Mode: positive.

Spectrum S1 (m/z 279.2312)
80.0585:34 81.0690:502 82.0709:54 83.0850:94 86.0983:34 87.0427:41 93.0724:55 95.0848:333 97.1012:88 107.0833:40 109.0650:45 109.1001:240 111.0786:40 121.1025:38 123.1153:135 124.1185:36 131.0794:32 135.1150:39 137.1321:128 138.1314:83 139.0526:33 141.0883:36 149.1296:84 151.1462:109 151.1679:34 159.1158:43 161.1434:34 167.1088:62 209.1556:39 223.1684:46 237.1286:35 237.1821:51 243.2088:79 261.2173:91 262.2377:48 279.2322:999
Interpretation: Neutral losses: 2 H2O to 243.2088, C3H6 to 237.1821. Probably FA 18:3, C18H30O2, as [M+H]+. RT = 5.7 min

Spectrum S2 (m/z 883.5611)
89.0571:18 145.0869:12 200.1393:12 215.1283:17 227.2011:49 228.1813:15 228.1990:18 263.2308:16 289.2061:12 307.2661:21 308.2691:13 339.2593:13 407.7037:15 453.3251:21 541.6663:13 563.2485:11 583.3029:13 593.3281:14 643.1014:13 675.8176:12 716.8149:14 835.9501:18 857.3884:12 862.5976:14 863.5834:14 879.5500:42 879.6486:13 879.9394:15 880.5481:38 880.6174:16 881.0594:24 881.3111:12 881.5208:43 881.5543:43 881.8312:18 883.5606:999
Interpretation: Tentative composition C42H84NaO17+. This ion alone may not settle the call. RT = 6.1 min

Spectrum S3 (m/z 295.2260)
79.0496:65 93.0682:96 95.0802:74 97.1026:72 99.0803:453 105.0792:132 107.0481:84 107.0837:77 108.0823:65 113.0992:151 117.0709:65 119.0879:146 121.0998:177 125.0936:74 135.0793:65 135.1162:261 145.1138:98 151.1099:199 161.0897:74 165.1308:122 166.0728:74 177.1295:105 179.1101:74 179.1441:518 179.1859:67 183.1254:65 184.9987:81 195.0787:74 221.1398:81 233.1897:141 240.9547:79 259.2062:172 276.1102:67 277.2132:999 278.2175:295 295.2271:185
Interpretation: Neutral losses: H2O to 277.2132. The ion is C18H31O3+. RT = 5.9 min

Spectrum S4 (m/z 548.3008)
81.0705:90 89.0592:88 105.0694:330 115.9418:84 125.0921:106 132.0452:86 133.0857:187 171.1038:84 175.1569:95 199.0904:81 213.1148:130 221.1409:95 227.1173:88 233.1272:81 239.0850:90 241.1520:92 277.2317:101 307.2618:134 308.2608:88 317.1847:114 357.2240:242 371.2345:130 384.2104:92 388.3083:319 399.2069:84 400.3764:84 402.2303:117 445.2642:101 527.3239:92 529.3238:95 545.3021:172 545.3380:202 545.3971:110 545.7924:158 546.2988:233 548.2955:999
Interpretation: Small ions: 133.0857 C6H13O3+, 105.0694 C8H9+, 89.0592 C4H9O2+. RT = 6.0 min

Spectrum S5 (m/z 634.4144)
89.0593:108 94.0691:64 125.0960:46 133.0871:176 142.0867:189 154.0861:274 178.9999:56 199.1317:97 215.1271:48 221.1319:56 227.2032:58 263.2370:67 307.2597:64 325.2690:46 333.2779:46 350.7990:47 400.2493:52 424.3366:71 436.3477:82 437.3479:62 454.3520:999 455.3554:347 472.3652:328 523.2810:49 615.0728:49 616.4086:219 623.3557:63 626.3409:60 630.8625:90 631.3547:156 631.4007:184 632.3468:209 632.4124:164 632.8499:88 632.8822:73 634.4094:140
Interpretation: Small ions: 154.0861 C8H12NO2+, 89.0593 C4H9O2+. RT = 5.9 min

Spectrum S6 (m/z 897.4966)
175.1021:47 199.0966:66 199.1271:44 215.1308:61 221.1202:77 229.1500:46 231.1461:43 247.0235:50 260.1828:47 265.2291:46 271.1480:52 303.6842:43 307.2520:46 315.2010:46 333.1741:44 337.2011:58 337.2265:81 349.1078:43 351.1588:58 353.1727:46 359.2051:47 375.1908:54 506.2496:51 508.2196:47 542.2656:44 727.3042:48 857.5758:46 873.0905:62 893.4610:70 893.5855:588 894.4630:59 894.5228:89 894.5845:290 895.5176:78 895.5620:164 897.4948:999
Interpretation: Tentative composition C48H74NaO14+. This scan alone may not settle the call. RT = 6.0 min

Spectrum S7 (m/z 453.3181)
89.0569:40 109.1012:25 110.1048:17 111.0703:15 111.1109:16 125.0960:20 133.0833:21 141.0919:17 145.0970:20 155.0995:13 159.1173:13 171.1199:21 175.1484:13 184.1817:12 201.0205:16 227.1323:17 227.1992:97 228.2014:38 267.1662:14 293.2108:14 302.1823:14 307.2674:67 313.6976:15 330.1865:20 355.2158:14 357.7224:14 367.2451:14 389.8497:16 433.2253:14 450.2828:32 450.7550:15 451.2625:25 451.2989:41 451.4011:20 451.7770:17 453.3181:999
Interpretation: [M+Na]+ of C24H46O6; a weak lead is Sorbitan stearate, CCCCCCCCCCCCCCCCCC(=O)OCC(O)C1OCC(O)C1O or something close to it. RT = 6.0 min

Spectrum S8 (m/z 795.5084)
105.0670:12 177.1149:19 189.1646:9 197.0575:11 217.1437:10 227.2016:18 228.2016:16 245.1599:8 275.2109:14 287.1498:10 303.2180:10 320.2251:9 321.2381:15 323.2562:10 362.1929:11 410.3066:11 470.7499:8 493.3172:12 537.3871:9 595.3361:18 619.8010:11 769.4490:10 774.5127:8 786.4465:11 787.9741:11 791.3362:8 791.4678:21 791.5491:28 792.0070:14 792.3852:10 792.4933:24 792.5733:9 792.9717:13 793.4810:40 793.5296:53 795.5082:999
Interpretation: Tentative composition C38H76NaO15+. This ion alone may not settle the call. RT = 6.1 min

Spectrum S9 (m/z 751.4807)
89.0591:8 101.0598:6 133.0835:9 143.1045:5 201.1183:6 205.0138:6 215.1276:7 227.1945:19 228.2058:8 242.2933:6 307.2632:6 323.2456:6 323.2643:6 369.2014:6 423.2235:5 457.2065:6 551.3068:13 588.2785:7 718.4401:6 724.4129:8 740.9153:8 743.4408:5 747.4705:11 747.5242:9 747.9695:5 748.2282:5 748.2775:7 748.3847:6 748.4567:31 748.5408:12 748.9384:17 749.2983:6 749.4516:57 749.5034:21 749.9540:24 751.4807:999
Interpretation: Tentative composition C36H72NaO14+. This scan alone may not settle the call. RT = 6.1 min

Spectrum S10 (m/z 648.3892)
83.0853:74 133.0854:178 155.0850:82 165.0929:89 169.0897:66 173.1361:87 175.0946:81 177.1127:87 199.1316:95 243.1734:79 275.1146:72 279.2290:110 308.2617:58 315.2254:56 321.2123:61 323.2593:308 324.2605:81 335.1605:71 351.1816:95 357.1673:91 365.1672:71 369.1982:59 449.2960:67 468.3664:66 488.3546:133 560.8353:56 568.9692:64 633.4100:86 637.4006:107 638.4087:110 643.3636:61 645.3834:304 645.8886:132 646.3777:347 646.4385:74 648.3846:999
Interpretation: Small ions: 155.0850 C12H11+, 133.0854 C6H13O3+, 83.0853 C6H11+. RT = 5.9 min

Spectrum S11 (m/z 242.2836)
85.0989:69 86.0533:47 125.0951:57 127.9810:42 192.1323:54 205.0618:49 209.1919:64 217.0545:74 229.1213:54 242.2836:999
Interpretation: Tentative composition C16H36N+. RT = 5.9 min

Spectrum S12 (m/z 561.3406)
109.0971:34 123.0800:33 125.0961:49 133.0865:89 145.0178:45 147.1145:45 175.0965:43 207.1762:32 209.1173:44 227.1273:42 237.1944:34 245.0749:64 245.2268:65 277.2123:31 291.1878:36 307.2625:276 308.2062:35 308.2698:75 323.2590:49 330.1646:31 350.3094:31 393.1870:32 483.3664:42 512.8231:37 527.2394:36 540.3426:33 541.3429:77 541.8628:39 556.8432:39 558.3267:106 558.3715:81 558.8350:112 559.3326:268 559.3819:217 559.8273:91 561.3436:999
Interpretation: Small ions: 125.0961 C8H13O+, 123.0800 C8H11O+. RT = 5.8 min

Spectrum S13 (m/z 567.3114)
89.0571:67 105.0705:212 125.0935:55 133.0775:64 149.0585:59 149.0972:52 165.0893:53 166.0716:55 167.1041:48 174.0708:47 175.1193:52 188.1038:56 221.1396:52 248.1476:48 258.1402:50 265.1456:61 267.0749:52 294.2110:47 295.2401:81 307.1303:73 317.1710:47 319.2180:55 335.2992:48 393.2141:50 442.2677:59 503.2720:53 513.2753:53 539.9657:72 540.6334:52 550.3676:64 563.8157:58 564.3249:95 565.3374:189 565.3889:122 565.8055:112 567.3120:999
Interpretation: Tentative composition C28H48NaO10+. This ion alone may not settle the call. RT = 6.0 min

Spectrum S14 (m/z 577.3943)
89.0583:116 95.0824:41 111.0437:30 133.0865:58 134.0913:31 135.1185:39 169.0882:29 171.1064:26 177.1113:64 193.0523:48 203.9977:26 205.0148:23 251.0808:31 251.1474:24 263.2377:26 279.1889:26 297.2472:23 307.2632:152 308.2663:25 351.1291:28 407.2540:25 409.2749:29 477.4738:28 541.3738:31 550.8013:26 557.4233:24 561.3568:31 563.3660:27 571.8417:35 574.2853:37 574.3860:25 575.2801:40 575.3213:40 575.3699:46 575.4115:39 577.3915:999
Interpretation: Fragment formulas: 177.1113 C8H17O4+, 111.0437 C6H7O2+. Tentative composition C30H57O10+. RT = 5.7 min

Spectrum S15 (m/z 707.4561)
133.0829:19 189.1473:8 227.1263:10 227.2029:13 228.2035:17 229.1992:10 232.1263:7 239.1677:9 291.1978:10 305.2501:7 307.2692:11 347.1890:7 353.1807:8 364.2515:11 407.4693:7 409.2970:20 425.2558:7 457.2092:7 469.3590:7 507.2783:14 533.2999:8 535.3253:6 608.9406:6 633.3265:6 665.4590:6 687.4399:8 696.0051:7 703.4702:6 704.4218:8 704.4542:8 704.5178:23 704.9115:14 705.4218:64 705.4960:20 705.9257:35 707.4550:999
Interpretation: Tentative composition C34H68NaO13+. This scan alone may not settle the call. RT = 6.1 min

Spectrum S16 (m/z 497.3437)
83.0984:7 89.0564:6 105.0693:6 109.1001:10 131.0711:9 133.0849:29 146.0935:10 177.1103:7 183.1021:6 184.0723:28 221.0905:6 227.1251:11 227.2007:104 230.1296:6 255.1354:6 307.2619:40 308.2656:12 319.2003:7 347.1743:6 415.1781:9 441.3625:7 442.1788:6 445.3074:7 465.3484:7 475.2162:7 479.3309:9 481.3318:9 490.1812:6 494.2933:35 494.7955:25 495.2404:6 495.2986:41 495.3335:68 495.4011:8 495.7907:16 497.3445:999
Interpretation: Small ions: 109.1001 C8H13+, 105.0693 C8H9+. RT = 6.0 min
